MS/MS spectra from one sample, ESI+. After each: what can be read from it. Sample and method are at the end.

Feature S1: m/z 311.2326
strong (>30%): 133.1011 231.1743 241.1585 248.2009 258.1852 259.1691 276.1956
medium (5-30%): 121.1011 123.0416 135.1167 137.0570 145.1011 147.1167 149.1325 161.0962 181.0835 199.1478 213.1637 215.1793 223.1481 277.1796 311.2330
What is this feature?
Neutral losses: H2O + NH3 to 276.1956. Fragments with one fitting formula: 149.1325 C11H17+, 147.1167 C11H15+, 145.1011 C11H13+. Tentative formulas, best first: C17H31N2O3+, score 0.10. RT 4.2 min.

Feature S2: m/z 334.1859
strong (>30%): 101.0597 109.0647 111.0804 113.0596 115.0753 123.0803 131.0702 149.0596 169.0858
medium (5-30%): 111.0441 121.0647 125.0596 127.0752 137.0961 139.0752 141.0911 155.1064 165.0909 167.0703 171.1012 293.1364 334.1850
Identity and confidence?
Likely formula C15H24O7 ([M+NH4]+, ion C15H28NO7+). RT 4.5 min.
Assigned peaks: 334.1850 C15H28NO7+ precursor; 171.1012 C9H15O3+; 169.0858 C9H13O3+; 167.0703 C9H11O3+; 165.0909 C10H13O2+; 155.1064 C9H15O2+; 149.0596 C9H9O2+; 141.0911 C8H13O2+; 139.0752 C8H11O2+; 131.0702 C6H11O3+; 127.0752 C7H11O2+; 125.0596 C7H9O2+; 121.0647 C8H9O+; 115.0753 C6H11O2+; 113.0596 C6H9O2+; 111.0804 C7H11O+; 111.0441 C6H7O2+; 109.0647 C7H9O+; 101.0597 C5H9O2+

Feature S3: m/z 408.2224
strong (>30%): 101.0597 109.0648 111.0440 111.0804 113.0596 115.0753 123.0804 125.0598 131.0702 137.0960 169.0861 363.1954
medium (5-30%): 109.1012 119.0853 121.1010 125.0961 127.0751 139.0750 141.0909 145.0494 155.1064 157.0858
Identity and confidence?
Likely formula C18H30O9 ([M+NH4]+, ion C18H34NO9+). RT 4.6 min.
Assigned peaks: 169.0861 C9H13O3+; 157.0858 C8H13O3+; 155.1064 C9H15O2+; 145.0494 C6H9O4+; 141.0909 C8H13O2+; 139.0750 C8H11O2+; 131.0702 C6H11O3+; 127.0751 C7H11O2+; 125.0961 C8H13O+; 125.0598 C7H9O2+; 119.0853 C9H11+; 115.0753 C6H11O2+; 113.0596 C6H9O2+; 111.0804 C7H11O+; 111.0440 C6H7O2+; 109.1012 C8H13+; 109.0648 C7H9O+; 101.0597 C5H9O2+

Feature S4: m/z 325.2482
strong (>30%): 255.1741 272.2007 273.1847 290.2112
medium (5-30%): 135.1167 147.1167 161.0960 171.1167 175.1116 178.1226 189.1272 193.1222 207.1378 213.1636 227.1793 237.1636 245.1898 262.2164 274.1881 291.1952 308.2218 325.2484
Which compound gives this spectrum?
Tentative composition C18H33N2O3+. Another ion of the same compound would help confirm this. Some main peaks are unassigned, so the spectrum may be mixed. RT 4.6 min.

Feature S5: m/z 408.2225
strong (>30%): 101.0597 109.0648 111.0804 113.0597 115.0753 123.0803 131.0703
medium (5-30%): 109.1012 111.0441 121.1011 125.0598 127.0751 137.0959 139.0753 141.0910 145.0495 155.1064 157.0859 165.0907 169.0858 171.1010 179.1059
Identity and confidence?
Likely formula C18H30O9 ([M+NH4]+, ion C18H34NO9+). RT 4.7 min.
Assigned peaks: 179.1059 C11H15O2+; 171.1010 C9H15O3+; 169.0858 C9H13O3+; 165.0907 C10H13O2+; 157.0859 C8H13O3+; 155.1064 C9H15O2+; 145.0495 C6H9O4+; 141.0910 C8H13O2+; 139.0753 C8H11O2+; 131.0703 C6H11O3+; 127.0751 C7H11O2+; 125.0598 C7H9O2+; 115.0753 C6H11O2+; 113.0597 C6H9O2+; 111.0804 C7H11O+; 111.0441 C6H7O2+; 109.1012 C8H13+; 109.0648 C7H9O+; 101.0597 C5H9O2+

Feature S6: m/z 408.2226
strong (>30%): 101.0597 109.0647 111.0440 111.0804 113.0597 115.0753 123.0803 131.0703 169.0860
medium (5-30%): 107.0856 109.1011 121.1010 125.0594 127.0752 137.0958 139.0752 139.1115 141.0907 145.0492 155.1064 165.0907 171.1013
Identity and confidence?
Likely formula C18H30O9 ([M+NH4]+, ion C18H34NO9+). RT 4.8 min.
Assigned peaks: 171.1013 C9H15O3+; 169.0860 C9H13O3+; 165.0907 C10H13O2+; 155.1064 C9H15O2+; 145.0492 C6H9O4+; 141.0907 C8H13O2+; 139.1115 C9H15O+; 139.0752 C8H11O2+; 131.0703 C6H11O3+; 127.0752 C7H11O2+; 125.0594 C7H9O2+; 115.0753 C6H11O2+; 113.0597 C6H9O2+; 111.0804 C7H11O+; 111.0440 C6H7O2+; 109.1011 C8H13+; 109.0647 C7H9O+; 107.0856 C8H11+; 101.0597 C5H9O2+

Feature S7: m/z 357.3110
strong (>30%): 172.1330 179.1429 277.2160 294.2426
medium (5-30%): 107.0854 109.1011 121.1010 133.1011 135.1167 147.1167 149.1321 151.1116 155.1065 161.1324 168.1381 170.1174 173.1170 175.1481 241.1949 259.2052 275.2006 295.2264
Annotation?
Fragments with one fitting formula: 149.1321 C11H17+, 147.1167 C11H15+, 109.1011 C8H13+, 107.0854 C8H11+. Tentative formulas, best first: C20H41N2O3+, score 0.21. RT 6.0 min.

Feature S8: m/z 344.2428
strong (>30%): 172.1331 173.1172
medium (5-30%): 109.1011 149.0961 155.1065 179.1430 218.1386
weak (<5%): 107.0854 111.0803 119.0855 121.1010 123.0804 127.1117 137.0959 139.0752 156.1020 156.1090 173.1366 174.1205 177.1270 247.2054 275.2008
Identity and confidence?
Tentative composition C18H34NO5+. RT 6.4 min.
Assigned peaks: 218.1386 C10H20NO4+; 179.1430 C12H19O+; 173.1172 C9H17O3+; 172.1331 C9H18NO2+; 155.1065 C9H15O2+; 149.0961 C10H13O+; 127.1117 C8H15O+; 109.1011 C8H13+

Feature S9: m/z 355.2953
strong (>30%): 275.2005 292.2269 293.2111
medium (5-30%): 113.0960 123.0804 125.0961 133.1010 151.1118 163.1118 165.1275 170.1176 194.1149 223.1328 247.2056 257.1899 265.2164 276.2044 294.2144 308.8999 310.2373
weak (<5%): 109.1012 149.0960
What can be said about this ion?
Ion formula C20H39N2O3+; adduct and structure open. Another ion of the same compound would help confirm this. Some main peaks are unassigned, so the spectrum may be mixed. RT 6.6 min.

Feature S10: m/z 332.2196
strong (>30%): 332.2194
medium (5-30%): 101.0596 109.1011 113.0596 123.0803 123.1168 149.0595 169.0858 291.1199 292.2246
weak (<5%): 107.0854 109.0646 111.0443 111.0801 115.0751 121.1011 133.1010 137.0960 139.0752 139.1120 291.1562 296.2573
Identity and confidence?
Tentative composition C18H31NNaO3+. RT 6.9 min.
Assigned peaks: 332.2194 C18H31NNaO3+ precursor; 169.0858 C9H13O3+; 149.0595 C9H9O2+; 139.1120 C9H15O+; 139.0752 C8H11O2+; 115.0751 C6H11O2+; 113.0596 C6H9O2+; 111.0801 C7H11O+; 111.0443 C6H7O2+; 109.1011 C8H13+; 109.0646 C7H9O+; 107.0854 C8H11+; 101.0596 C5H9O2+

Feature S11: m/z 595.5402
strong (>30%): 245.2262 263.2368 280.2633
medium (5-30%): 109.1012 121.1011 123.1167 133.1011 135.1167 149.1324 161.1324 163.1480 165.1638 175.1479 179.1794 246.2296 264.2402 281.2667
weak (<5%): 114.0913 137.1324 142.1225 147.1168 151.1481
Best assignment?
Tentative composition C36H71N2O4+. RT 7.0 min.
Assigned peaks: 280.2633 C18H34NO+; 263.2368 C18H31O+; 245.2262 C18H29+; 179.1794 C13H23+; 175.1479 C13H19+; 165.1638 C12H21+; 163.1480 C12H19+; 161.1324 C12H17+; 151.1481 C11H19+; 149.1324 C11H17+; 147.1168 C11H15+; 137.1324 C10H17+; 114.0913 C6H12NO+; 109.1012 C8H13+

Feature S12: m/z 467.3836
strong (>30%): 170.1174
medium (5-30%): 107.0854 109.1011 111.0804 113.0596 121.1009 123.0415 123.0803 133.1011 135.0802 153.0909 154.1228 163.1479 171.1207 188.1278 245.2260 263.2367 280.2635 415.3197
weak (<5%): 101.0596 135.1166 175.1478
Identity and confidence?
Tentative composition C27H51N2O4+. Another ion of the same compound would help confirm this. RT 7.0 min.
Assigned peaks: 280.2635 C18H34NO+; 263.2367 C18H31O+; 245.2260 C18H29+; 188.1278 C9H18NO3+; 175.1478 C13H19+; 170.1174 C9H16NO2+; 163.1479 C12H19+; 154.1228 C9H16NO+; 153.0909 C9H13O2+; 135.0802 C9H11O+; 113.0596 C6H9O2+; 111.0804 C7H11O+; 109.1011 C8H13+; 107.0854 C8H11+; 101.0596 C5H9O2+

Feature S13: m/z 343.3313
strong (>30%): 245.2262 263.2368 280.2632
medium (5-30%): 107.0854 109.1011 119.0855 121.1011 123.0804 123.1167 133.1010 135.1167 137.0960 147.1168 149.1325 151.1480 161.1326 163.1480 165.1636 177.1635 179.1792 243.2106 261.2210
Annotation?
Fragments with one fitting formula: 119.0855 C9H11+, 109.1011 C8H13+, 107.0854 C8H11+. Tentative formulas, best first: C20H43N2O2+, score 0.14. RT 7.0 min.

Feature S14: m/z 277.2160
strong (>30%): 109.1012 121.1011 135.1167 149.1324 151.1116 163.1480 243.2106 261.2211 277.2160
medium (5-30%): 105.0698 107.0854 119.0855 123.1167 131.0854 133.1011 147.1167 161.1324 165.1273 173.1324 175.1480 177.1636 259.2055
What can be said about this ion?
Ion formula C18H29O2+; adduct and structure open. RT 7.0 min.
Assigned peaks: 277.2160 C18H29O2+ precursor; 259.2055 C18H27O+; 177.1636 C13H21+; 175.1480 C13H19+; 173.1324 C13H17+; 165.1273 C11H17O+; 163.1480 C12H19+; 161.1324 C12H17+; 151.1116 C10H15O+; 149.1324 C11H17+; 147.1167 C11H15+; 131.0854 C10H11+; 119.0855 C9H11+; 109.1012 C8H13+; 107.0854 C8H11+; 105.0698 C8H9+

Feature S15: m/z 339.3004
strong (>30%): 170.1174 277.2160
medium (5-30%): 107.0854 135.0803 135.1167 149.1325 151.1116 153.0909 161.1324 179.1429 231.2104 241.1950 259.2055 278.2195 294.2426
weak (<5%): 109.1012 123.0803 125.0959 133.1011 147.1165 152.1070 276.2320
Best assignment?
Neutral losses: C2H7N to 294.2426. Fragments with one fitting formula: 161.1324 C12H17+, 149.1325 C11H17+, 107.0854 C8H11+. Tentative formulas, best first: C20H39N2O2+, score 0.16. RT 7.0 min.

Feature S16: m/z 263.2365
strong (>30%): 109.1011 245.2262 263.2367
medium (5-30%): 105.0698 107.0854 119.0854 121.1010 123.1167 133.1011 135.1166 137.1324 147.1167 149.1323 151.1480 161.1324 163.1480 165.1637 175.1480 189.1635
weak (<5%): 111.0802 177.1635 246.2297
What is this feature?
Ion formula C18H31O+; adduct and structure open. This scan alone may not settle the call. RT 7.1 min.
Assigned peaks: 263.2367 C18H31O+ precursor; 245.2262 C18H29+; 189.1635 C14H21+; 177.1635 C13H21+; 175.1480 C13H19+; 165.1637 C12H21+; 163.1480 C12H19+; 161.1324 C12H17+; 151.1480 C11H19+; 149.1323 C11H17+; 147.1167 C11H15+; 137.1324 C10H17+; 119.0854 C9H11+; 111.0802 C7H11O+; 109.1011 C8H13+; 107.0854 C8H11+; 105.0698 C8H9+

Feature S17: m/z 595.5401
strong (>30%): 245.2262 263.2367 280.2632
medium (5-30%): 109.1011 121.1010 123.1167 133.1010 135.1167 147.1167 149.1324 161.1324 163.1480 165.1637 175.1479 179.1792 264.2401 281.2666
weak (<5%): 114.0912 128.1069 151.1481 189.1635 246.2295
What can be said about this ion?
Tentative composition C36H71N2O4+. RT 7.1 min.
Assigned peaks: 280.2632 C18H34NO+; 263.2367 C18H31O+; 245.2262 C18H29+; 179.1792 C13H23+; 175.1479 C13H19+; 165.1637 C12H21+; 163.1480 C12H19+; 161.1324 C12H17+; 151.1481 C11H19+; 149.1324 C11H17+; 147.1167 C11H15+; 128.1069 C7H14NO+; 109.1011 C8H13+

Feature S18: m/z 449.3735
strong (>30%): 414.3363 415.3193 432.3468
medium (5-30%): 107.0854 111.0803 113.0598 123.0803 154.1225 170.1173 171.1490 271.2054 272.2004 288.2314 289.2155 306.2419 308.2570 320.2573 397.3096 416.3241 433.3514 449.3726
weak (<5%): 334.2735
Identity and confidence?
Ion formula C27H49N2O3+; adduct and structure open. RT 7.1 min.
Assigned peaks: 449.3726 C27H49N2O3+ precursor; 432.3468 C27H46NO3+; 414.3363 C27H44NO2+; 334.2735 C21H36NO2+; 320.2573 C20H34NO2+; 308.2570 C19H34NO2+; 306.2419 C19H32NO2+; 289.2155 C19H29O2+; 288.2314 C19H30NO+; 171.1490 C9H19N2O+; 170.1173 C9H16NO2+; 154.1225 C9H16NO+; 113.0598 C6H9O2+; 111.0803 C7H11O+; 107.0854 C8H11+

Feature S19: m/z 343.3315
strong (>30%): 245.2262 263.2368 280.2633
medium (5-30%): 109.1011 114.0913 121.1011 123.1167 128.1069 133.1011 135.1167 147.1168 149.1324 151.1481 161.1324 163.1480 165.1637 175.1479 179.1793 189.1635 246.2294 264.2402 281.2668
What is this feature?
Fragments with one fitting formula: 165.1637 C12H21+, 151.1481 C11H19+, 109.1011 C8H13+. Tentative formulas, best first: C20H43N2O2+, score 0.14. RT 7.1 min.

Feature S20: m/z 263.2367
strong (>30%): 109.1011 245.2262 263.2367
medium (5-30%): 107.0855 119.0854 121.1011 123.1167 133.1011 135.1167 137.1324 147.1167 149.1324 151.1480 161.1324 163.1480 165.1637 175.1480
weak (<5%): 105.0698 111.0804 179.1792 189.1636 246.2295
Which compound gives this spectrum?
Ion formula C18H31O+; adduct and structure open. Class: Fatty Acyls. This scan alone may not settle the call. RT 7.1 min.
Assigned peaks: 263.2367 C18H31O+ precursor; 245.2262 C18H29+; 189.1636 C14H21+; 179.1792 C13H23+; 175.1480 C13H19+; 165.1637 C12H21+; 163.1480 C12H19+; 161.1324 C12H17+; 151.1480 C11H19+; 149.1324 C11H17+; 147.1167 C11H15+; 137.1324 C10H17+; 119.0854 C9H11+; 111.0804 C7H11O+; 109.1011 C8H13+; 107.0855 C8H11+; 105.0698 C8H9+

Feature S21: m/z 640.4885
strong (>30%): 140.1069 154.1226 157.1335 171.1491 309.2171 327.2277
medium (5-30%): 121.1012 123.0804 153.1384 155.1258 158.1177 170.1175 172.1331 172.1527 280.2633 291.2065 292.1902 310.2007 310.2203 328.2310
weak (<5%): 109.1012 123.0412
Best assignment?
Fragments with one fitting formula: 158.1177 C8H16NO2+, 153.1384 C9H17N2+. RT 7.2 min.

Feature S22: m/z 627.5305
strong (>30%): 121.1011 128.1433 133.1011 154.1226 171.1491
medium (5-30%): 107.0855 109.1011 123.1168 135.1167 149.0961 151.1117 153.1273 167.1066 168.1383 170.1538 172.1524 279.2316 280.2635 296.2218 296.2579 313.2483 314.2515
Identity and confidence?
Tentative composition C36H71N2O6+. RT 7.2 min.
Assigned peaks: 313.2483 C17H33N2O3+; 296.2579 C18H34NO2+; 296.2218 C17H30NO3+; 280.2635 C18H34NO+; 279.2316 C18H31O2+; 171.1491 C9H19N2O+; 170.1538 C10H20NO+; 168.1383 C10H18NO+; 167.1066 C10H15O2+; 154.1226 C9H16NO+; 153.1273 C10H17O+; 151.1117 C10H15O+; 149.0961 C10H13O+; 128.1433 C8H18N+; 109.1011 C8H13+; 107.0855 C8H11+

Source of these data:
Organism or sample type: Streptomyces sp.
Acquired on: Q Exactive
Preparation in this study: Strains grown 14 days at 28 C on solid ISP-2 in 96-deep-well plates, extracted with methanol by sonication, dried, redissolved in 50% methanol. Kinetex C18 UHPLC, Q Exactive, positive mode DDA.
Sample metadata: time: 14 days; material: culture extract; medium: ISP-2 agar; method: C18 reversed phase, positive mode DDA, Q Exactive; extract: methanol
Data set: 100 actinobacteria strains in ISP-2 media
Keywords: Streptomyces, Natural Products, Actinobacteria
